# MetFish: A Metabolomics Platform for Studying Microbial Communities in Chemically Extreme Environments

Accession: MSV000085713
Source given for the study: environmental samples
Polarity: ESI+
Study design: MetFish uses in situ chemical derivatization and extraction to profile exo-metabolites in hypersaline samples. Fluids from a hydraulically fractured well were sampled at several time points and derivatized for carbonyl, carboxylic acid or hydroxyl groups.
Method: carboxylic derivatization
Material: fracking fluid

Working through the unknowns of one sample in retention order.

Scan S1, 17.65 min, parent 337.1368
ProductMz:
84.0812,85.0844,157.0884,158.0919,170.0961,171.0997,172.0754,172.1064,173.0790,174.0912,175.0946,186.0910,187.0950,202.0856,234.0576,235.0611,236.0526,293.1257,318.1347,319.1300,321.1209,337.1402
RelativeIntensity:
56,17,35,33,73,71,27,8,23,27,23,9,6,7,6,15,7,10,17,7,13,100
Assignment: Low-mass fragments fit 170.0961 C12H12N+, 158.0919 C6H12N3O2+, 84.0812 C5H10N+. No formula scored well. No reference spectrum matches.

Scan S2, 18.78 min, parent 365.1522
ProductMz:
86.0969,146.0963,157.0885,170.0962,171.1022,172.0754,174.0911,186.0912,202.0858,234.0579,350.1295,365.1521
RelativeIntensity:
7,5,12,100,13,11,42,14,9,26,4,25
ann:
C5H12N+,C10H12N+,C11H11N+•,C12H12N+,-,C11H10NO+,C11H12NO+,C12H12NO+,C12H12NO2+,C12H12NO2S+,-,precursor
Assignment: Tentatively CC(C)CC(NS(=O)(=O)c1cccc2c(N(C)C)cccc12)C(=O)O or a related isomer (C18H24N2O4S, [M+H]+). Estimated probability 0.52.
Possible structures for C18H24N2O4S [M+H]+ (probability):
CC(C)CC(NS(=O)(=O)c1cccc2c(N(C)C)cccc12)C(=O)O: 0.34
CCC(C)C(NS(=O)(=O)c1cccc2c(N(C)C)cccc12)C(=O)O: 0.14
not listed: 0.52

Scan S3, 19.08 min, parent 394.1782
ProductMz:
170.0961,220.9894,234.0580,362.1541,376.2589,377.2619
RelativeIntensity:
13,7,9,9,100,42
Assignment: Tentative composition C19H28N3O4S+. This scan alone may not settle the call. Some main peaks are unassigned, so the spectrum may be mixed.
